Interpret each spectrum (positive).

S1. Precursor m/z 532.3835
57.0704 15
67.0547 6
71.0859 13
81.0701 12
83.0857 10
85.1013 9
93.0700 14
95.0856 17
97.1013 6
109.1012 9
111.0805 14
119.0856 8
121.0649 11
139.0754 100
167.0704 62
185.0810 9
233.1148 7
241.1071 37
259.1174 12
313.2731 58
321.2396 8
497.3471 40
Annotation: Ion formula probably C28H54NO8+. Eluted at 340 s.
Annotated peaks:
  57.0704 C4H9+
  67.0547 C5H7+
  71.0859 C5H11+
  81.0701 C6H9+
  83.0857 C6H11+
  85.1013 C6H13+
  93.0700 C7H9+
  95.0856 C7H11+
  97.1013 C7H13+
  109.1012 C8H13+
  111.0805 C7H11O+
  119.0856 C9H11+
  121.0649 C8H9O+
  139.0754 C8H11O2+
  167.0704 C9H11O3+
  185.0810 C9H13O4+
  241.1071 C12H17O5+
  259.1174 C12H19O6+
  313.2731 C19H37O3+
  497.3471 C28H49O7+ loss of H2O + NH3

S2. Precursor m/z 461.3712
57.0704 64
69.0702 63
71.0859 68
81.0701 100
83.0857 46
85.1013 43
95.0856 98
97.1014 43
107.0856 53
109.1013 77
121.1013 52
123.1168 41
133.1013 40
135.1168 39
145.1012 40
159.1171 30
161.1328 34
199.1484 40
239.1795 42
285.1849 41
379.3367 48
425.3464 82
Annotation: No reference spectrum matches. No formula scored well. Fragments with one fitting formula: 161.1328 C12H17+, 159.1171 C12H15+, 145.1012 C11H13+, 135.1168 C10H15+, 123.1168 C9H15+, 109.1013 C8H13+, 107.0856 C8H11+, 97.1014 C7H13+, 95.0856 C7H11+, 85.1013 C6H13+, 83.0857 C6H11+, 81.0701 C6H9+, 71.0859 C5H11+, 69.0702 C5H9+, 57.0704 C4H9+. Eluted at 340 s.

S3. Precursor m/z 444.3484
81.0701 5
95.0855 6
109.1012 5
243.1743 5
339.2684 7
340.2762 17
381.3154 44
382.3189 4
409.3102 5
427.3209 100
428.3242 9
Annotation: Ion formula probably C28H46NO3+. Another ion of the same compound would help confirm this. Eluted at 341 s.
Annotated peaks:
  81.0701 C6H9+
  95.0855 C7H11+
  109.1012 C8H13+
  243.1743 C17H23O+
  339.2684 C24H35O+ loss of C4H11NO2
  340.2762 C24H36O+•
  381.3154 C27H41O+ loss of CH5NO2
  409.3102 C28H41O2+ loss of H2O + NH3
  427.3209 C28H43O3+ loss of NH3

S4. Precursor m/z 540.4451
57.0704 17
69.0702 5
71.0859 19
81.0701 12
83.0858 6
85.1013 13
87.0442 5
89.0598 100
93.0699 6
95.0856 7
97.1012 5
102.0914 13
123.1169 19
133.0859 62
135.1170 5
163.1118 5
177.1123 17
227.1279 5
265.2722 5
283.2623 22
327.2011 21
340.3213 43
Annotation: Tentatively CCCCCCCCCCCCCCOCCOCCOCCOCCOCCOCCOCCO or a related isomer (C28H58O8, [M+NH4]+). Class: Organooxygen compounds. A better scan would help confirm this. Eluted at 341 s.
Possible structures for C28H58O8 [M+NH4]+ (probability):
  0.36 CCCCCCCCCCCCCCOCCOCCOCCOCCOCCOCCOCCO
  0.64 something else
Annotated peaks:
  57.0704 C4H9+
  69.0702 C5H9+
  71.0859 C5H11+
  81.0701 C6H9+
  83.0858 C6H11+
  85.1013 C6H13+
  87.0442 C4H7O2+
  93.0699 C7H9+
  95.0856 C7H11+
  97.1012 C7H13+
  123.1169 C9H15+
  135.1170 C10H15+
  163.1118 C11H15O+
  227.1279 C12H19O4+
  283.2623 C18H35O2+
  327.2011 C14H31O8+

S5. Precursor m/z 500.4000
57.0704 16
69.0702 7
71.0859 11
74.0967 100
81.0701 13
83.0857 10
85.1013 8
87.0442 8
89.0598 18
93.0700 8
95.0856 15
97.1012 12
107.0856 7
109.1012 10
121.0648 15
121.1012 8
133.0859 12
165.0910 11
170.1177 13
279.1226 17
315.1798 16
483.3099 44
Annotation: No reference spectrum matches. No formula scored well. Fragments with one fitting formula: 109.1012 C8H13+, 107.0856 C8H11+, 97.1012 C7H13+, 95.0856 C7H11+, 93.0700 C7H9+, 89.0598 C4H9O2+, 87.0442 C4H7O2+, 85.1013 C6H13+, 83.0857 C6H11+, 81.0701 C6H9+, 74.0967 C4H12N+, 71.0859 C5H11+, 69.0702 C5H9+, 57.0704 C4H9+. Often a marker: 89.0598 (polyethylene glycol unit); isomers are possible. Eluted at 342 s.

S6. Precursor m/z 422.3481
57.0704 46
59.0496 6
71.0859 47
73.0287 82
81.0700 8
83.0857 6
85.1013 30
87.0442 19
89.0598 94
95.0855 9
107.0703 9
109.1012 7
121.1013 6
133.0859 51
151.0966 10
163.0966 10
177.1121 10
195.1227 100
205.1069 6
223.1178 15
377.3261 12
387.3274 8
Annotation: C22H48NO6+; most likely C22H44O6 as [M+NH4]+. No structure assigned. Class: Carboxylic acids and derivatives. A better scan would help confirm this. Eluted at 342 s.
Possible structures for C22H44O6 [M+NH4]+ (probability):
  0.16 CCCCCCCCCCCCCOCCOCCOCCOCCOC=O (in silico)
  0.84 something else
Annotated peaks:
  57.0704 C4H9+
  59.0496 C3H7O+
  71.0859 C5H11+
  73.0287 C3H5O2+
  81.0700 C6H9+
  83.0857 C6H11+
  85.1013 C6H13+
  87.0442 C4H7O2+
  95.0855 C7H11+
  107.0703 C4H11O3+
  109.1012 C8H13+
  151.0966 C6H15O4+
  163.0966 C7H15O4+
  195.1227 C8H19O5+
  205.1069 C9H17O5+
  223.1178 C9H19O6+ loss of C13H29N
  377.3261 C21H45O5+ loss of CH3NO

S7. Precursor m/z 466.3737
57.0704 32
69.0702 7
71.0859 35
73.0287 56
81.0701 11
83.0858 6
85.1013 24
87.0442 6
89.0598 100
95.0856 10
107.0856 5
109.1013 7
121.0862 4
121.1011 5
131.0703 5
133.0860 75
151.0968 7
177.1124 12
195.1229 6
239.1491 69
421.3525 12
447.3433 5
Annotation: C24H52NO7+; most likely C24H48O7 as [M+NH4]+. No structure assigned. Class: Carboxylic acids and derivatives. A better scan would help confirm this. Eluted at 342 s.
Possible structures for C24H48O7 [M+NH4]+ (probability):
  0.06 CCCCCCCCCCCCCC(=O)OCCOCCOCCOCCOCCO
  0.05 CCCCCCCCCCCCCOCCOCCOCCOCCOCCOC=O (in silico)
  0.03 CCCCCCCCCCCCOCCOCCOCCOCCOCCOC(C)=O
  0.86 something else
Annotated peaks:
  57.0704 C4H9+
  69.0702 C5H9+
  71.0859 C5H11+
  73.0287 C3H5O2+
  81.0701 C6H9+
  83.0858 C6H11+
  85.1013 C6H13+
  87.0442 C4H7O2+
  95.0856 C7H11+
  107.0856 C8H11+
  109.1013 C8H13+
  131.0703 C6H11O3+
  151.0968 C6H15O4+
  195.1229 C8H19O5+
  239.1491 C10H23O6+
  421.3525 C23H49O6+ loss of CH3NO

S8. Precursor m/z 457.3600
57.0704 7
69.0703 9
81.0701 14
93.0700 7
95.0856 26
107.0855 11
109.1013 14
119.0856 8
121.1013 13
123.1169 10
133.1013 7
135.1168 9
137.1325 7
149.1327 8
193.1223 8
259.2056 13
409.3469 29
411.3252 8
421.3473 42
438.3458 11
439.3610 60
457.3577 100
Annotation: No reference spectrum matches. No formula scored well. Fragments with one fitting formula: 149.1327 C11H17+, 137.1325 C10H17+, 135.1168 C10H15+, 123.1169 C9H15+, 119.0856 C9H11+, 109.1013 C8H13+, 107.0855 C8H11+, 95.0856 C7H11+, 93.0700 C7H9+, 81.0701 C6H9+, 69.0703 C5H9+, 57.0704 C4H9+. Eluted at 342 s.

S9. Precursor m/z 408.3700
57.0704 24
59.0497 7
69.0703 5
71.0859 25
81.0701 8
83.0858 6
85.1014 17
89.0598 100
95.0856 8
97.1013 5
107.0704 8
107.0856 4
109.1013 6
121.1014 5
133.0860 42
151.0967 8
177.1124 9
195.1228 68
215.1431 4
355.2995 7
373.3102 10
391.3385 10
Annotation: Tentatively 2-[2-[2-(2-tetradecoxyethoxy)ethoxy]ethoxy]ethanol, CCCCCCCCCCCCCCOCCOCCOCCOCCO or a related isomer (C22H46O5, [M+NH4]+). Class: Organooxygen compounds. Eluted at 342 s.
Possible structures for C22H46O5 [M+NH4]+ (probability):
  0.59 2-[2-[2-(2-tetradecoxyethoxy)ethoxy]ethoxy]ethanol, CCCCCCCCCCCCCCOCCOCCOCCOCCO
  0.41 something else
Annotated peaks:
  57.0704 C4H9+
  59.0497 C3H7O+
  69.0703 C5H9+
  71.0859 C5H11+
  81.0701 C6H9+
  83.0858 C6H11+
  85.1014 C6H13+
  95.0856 C7H11+
  97.1013 C7H13+
  107.0704 C4H11O3+
  107.0856 C8H11+
  109.1013 C8H13+
  151.0967 C6H15O4+
  195.1228 C8H19O5+

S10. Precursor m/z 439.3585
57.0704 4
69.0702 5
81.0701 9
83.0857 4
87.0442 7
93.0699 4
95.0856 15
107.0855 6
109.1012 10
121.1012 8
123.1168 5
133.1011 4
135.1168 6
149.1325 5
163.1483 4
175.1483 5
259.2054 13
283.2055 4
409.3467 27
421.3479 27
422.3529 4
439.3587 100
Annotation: Ion formula probably C30H47O2+. A better scan would help confirm this. Eluted at 343 s.
Annotated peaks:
  57.0704 C4H9+
  69.0702 C5H9+
  81.0701 C6H9+
  83.0857 C6H11+
  87.0442 C4H7O2+
  93.0699 C7H9+
  95.0856 C7H11+
  107.0855 C8H11+
  109.1012 C8H13+
  123.1168 C9H15+
  135.1168 C10H15+
  149.1325 C11H17+
  163.1483 C12H19+
  175.1483 C13H19+
  259.2054 C18H27O+ loss of C12H20O
  283.2055 C20H27O+ loss of C10H20O
  409.3467 C29H45O+ loss of CH2O
  421.3479 C30H45O+ loss of H2O
  439.3587 C30H47O2+ precursor

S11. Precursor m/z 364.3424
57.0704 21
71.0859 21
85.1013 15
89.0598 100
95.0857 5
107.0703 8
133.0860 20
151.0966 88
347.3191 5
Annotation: Tentatively 2-[2-(2-tetradecoxyethoxy)ethoxy]ethanol, CCCCCCCCCCCCCCOCCOCCOCCO or a related isomer (C20H42O4, [M+NH4]+). Eluted at 343 s.
Possible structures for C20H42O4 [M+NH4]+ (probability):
  0.59 2-[2-(2-tetradecoxyethoxy)ethoxy]ethanol, CCCCCCCCCCCCCCOCCOCCOCCO
  0.41 something else
Annotated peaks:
  57.0704 C4H9+
  71.0859 C5H11+
  85.1013 C6H13+
  95.0857 C7H11+
  107.0703 C4H11O3+
  151.0966 C6H15O4+

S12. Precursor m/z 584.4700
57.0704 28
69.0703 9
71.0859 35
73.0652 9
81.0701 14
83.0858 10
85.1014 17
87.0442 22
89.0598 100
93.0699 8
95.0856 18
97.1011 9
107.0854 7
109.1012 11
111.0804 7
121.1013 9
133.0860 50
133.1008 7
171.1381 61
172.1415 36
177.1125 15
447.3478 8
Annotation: Tentatively CCCCCCCCCCCCCCOCCOCCOCCOCCOCCOCCOCCOCCO or a related isomer (C30H62O9, [M+NH4]+). Class: Organooxygen compounds. A better scan would help confirm this. Eluted at 343 s.
Possible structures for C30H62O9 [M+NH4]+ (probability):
  0.57 CCCCCCCCCCCCCCOCCOCCOCCOCCOCCOCCOCCOCCO
  0.43 something else
Annotated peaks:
  57.0704 C4H9+
  69.0703 C5H9+
  71.0859 C5H11+
  73.0652 C4H9O+
  81.0701 C6H9+
  83.0858 C6H11+
  85.1014 C6H13+
  87.0442 C4H7O2+
  89.0598 C4H9O2+
  93.0699 C7H9+
  95.0856 C7H11+
  97.1011 C7H13+
  107.0854 C8H11+
  109.1012 C8H13+
  111.0804 C7H11O+
  171.1381 C10H19O2+
  177.1125 C8H17O4+

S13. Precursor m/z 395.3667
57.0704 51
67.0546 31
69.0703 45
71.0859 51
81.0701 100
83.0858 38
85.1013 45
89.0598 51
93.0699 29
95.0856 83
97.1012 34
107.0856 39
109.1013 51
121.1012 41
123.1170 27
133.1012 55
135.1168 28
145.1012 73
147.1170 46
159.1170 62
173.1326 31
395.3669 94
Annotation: C29H47+; most likely C29H50O2 as [M+H-2H2O]+. No structure assigned. Class: Steroids and steroid derivatives. Eluted at 344 s.
Annotated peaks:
  57.0704 C4H9+
  67.0546 C5H7+
  69.0703 C5H9+
  71.0859 C5H11+
  81.0701 C6H9+
  83.0858 C6H11+
  85.1013 C6H13+
  93.0699 C7H9+
  95.0856 C7H11+
  97.1012 C7H13+
  107.0856 C8H11+
  109.1013 C8H13+
  123.1170 C9H15+
  135.1168 C10H15+
  145.1012 C11H13+
  147.1170 C11H15+
  159.1170 C12H15+
  173.1326 C13H17+
  395.3669 C29H47+ precursor

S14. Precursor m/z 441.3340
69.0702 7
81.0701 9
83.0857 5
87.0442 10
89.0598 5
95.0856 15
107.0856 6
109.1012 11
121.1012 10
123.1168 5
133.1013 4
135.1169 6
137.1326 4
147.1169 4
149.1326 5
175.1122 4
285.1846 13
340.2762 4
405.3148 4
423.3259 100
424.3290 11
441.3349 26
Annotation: C29H45O3+; most likely C29H44O3 as [M+H]+. No structure assigned. Eluted at 344 s.
Annotated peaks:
  69.0702 C5H9+
  81.0701 C6H9+
  83.0857 C6H11+
  87.0442 C4H7O2+
  95.0856 C7H11+
  107.0856 C8H11+
  109.1012 C8H13+
  123.1168 C9H15+
  135.1169 C10H15+
  137.1326 C10H17+
  147.1169 C11H15+
  149.1326 C11H17+
  175.1122 C12H15O+
  285.1846 C19H25O2+ loss of C10H20O
  405.3148 C29H41O+ loss of 2 H2O
  423.3259 C29H43O2+ loss of H2O
  441.3349 C29H45O3+ precursor

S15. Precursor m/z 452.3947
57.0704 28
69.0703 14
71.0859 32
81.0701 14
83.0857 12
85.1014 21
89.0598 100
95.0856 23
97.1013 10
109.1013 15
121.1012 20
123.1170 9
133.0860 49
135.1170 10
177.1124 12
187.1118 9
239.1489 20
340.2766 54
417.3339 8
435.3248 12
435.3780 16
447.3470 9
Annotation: Ion formula probably C24H54NO6+. Eluted at 344 s.
Possible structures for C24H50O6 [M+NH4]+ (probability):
  0.43 CCCCCCCCCCCCCCOCCOCCOCCOCCOCCO
  0.57 something else
Annotated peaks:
  57.0704 C4H9+
  69.0703 C5H9+
  71.0859 C5H11+
  81.0701 C6H9+
  83.0857 C6H11+
  85.1014 C6H13+
  95.0856 C7H11+
  97.1013 C7H13+
  109.1013 C8H13+
  123.1170 C9H15+
  135.1170 C10H15+
  239.1489 C10H23O6+

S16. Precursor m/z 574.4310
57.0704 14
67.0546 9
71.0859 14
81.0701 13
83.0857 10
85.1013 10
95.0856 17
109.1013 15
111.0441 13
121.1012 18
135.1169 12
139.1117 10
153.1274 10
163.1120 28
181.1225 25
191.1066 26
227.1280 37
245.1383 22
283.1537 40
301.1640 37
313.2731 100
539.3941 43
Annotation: Ion formula probably C31H60NO8+. Eluted at 345 s.
Annotated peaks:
  57.0704 C4H9+
  67.0546 C5H7+
  71.0859 C5H11+
  81.0701 C6H9+
  83.0857 C6H11+
  85.1013 C6H13+
  95.0856 C7H11+
  109.1013 C8H13+
  111.0441 C6H7O2+
  135.1169 C10H15+
  139.1117 C9H15O+
  153.1274 C10H17O+
  163.1120 C11H15O+
  181.1225 C11H17O2+
  191.1066 C12H15O2+
  227.1280 C12H19O4+
  245.1383 C12H21O5+
  283.1537 C15H23O5+
  301.1640 C15H25O6+
  313.2731 C19H37O3+
  539.3941 C31H55O7+ loss of H2O + NH3

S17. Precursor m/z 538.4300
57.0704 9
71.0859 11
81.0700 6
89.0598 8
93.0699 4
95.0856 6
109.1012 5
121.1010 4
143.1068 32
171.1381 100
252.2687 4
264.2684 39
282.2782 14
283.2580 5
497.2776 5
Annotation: Ion formula probably C28H60NO8+. A better scan would help confirm this. Eluted at 345 s.
Annotated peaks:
  57.0704 C4H9+
  71.0859 C5H11+
  81.0700 C6H9+
  93.0699 C7H9+
  95.0856 C7H11+
  109.1012 C8H13+
  143.1068 C8H15O2+
  171.1381 C10H19O2+
  252.2687 C17H34N+
  264.2684 C18H34N+
  282.2782 C18H36NO+

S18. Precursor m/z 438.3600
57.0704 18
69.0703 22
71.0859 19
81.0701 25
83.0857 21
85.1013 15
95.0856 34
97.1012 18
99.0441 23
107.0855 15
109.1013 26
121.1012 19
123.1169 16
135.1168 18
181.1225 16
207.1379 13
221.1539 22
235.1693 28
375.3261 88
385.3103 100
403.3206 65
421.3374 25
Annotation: C26H48NO4+; most likely C26H44O4 as [M+NH4]+. No structure assigned. A better scan would help confirm this. Eluted at 345 s.
Annotated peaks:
  57.0704 C4H9+
  69.0703 C5H9+
  71.0859 C5H11+
  81.0701 C6H9+
  83.0857 C6H11+
  85.1013 C6H13+
  95.0856 C7H11+
  97.1012 C7H13+
  99.0441 C5H7O2+
  107.0855 C8H11+
  109.1013 C8H13+
  123.1169 C9H15+
  135.1168 C10H15+
  181.1225 C11H17O2+
  207.1379 C13H19O2+
  221.1539 C14H21O2+
  235.1693 C15H23O2+
  375.3261 C25H43O2+ loss of CH5NO2
  385.3103 C26H41O2+ loss of 2 H2O + NH3
  403.3206 C26H43O3+ loss of H2O + NH3

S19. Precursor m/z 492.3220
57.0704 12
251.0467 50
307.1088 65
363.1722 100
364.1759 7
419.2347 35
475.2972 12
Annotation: [M+NH4]+ of C28H43O4P; best candidate, uncertain: bis(2,4-ditert-butylphenyl) hydrogen phosphate, CC(C)(C)c1ccc(OP(=O)(O)Oc2ccc(C(C)(C)C)cc2C(C)(C)C)c(C(C)(C)C)c1. Class: Organic phosphoric acids and derivatives. Eluted at 345 s.
Possible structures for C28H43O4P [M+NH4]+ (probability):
  0.64 bis(2,4-ditert-butylphenyl) hydrogen phosphate, CC(C)(C)c1ccc(OP(=O)(O)Oc2ccc(C(C)(C)C)cc2C(C)(C)C)c(C(C)(C)C)c1
  0.04 bis(2,6-ditert-butylphenyl) hydrogen phosphate, CC(C)(C)c1cccc(C(C)(C)C)c1OP(=O)(O)Oc1c(C(C)(C)C)cccc1C(C)(C)C
  0.03 bis(3,5-ditert-butylphenyl) hydrogen phosphate, CC(C)(C)c1cc(OP(=O)(O)Oc2cc(C(C)(C)C)cc(C(C)(C)C)c2)cc(C(C)(C)C)c1
  0.29 something else
Annotated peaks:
  57.0704 C4H9+
  251.0467 C12H12O4P+
  307.1088 C16H20O4P+ loss of C12H27N
  363.1722 C20H28O4P+ loss of C8H19N
  419.2347 C24H36O4P+ loss of C4H11N
  475.2972 C28H44O4P+ loss of NH3

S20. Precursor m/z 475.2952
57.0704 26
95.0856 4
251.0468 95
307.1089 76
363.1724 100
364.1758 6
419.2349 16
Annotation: [M+H]+ of C28H43O4P; best candidate, uncertain: bis(2,4-ditert-butylphenyl) hydrogen phosphate, CC(C)(C)c1ccc(OP(=O)(O)Oc2ccc(C(C)(C)C)cc2C(C)(C)C)c(C(C)(C)C)c1. Class: Organic phosphoric acids and derivatives. Eluted at 345 s.
Possible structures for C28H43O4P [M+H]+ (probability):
  0.57 bis(2,4-ditert-butylphenyl) hydrogen phosphate, CC(C)(C)c1ccc(OP(=O)(O)Oc2ccc(C(C)(C)C)cc2C(C)(C)C)c(C(C)(C)C)c1
  0.43 something else
Annotated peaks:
  57.0704 C4H9+
  95.0856 C7H11+
  251.0468 C12H12O4P+
  307.1089 C16H20O4P+ loss of C12H24
  363.1724 C20H28O4P+ loss of C8H16
  419.2349 C24H36O4P+ loss of C4H8

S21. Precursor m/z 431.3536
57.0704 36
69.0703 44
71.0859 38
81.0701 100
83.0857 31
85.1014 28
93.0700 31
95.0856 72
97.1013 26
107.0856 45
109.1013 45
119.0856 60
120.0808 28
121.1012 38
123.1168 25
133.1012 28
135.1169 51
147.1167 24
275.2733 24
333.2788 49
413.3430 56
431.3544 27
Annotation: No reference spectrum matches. Formula candidates: C28H47O3+ 0.87. If C28H47O3+: fragments: 413.3430 C28H45O2+, 333.2788 C22H37O2+, 275.2733 C20H35+, 147.1167 C11H15+, 135.1169 C10H15+, 123.1168 C9H15+, 119.0856 C9H11+, 109.1013 C8H13+, 107.0856 C8H11+, 97.1013 C7H13+, 95.0856 C7H11+, 93.0700 C7H9+, 85.1014 C6H13+, 83.0857 C6H11+, 81.0701 C6H9+, 71.0859 C5H11+, 69.0703 C5H9+, 57.0704 C4H9+. Precursor loses H2O to 413.3430. Eluted at 346 s.

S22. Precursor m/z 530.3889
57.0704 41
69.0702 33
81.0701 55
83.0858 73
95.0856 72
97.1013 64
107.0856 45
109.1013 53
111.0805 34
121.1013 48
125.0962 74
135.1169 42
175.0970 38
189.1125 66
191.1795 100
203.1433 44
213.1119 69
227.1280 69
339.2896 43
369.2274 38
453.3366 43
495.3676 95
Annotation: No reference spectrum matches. No formula scored well. Fragments with one fitting formula: 135.1169 C10H15+, 109.1013 C8H13+, 107.0856 C8H11+, 97.1013 C7H13+, 95.0856 C7H11+, 83.0858 C6H11+, 81.0701 C6H9+, 69.0702 C5H9+, 57.0704 C4H9+. Eluted at 346 s.

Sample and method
Source: Homo sapiens
Acquired on: Q Exactive
Method: C18 positive ESI, Q Exactive
Extract: ethanol-water (9:1)
Clinical group: healthy
Material: nasal cavity
Dataset: Amerindians UrbanizationGradient
Repository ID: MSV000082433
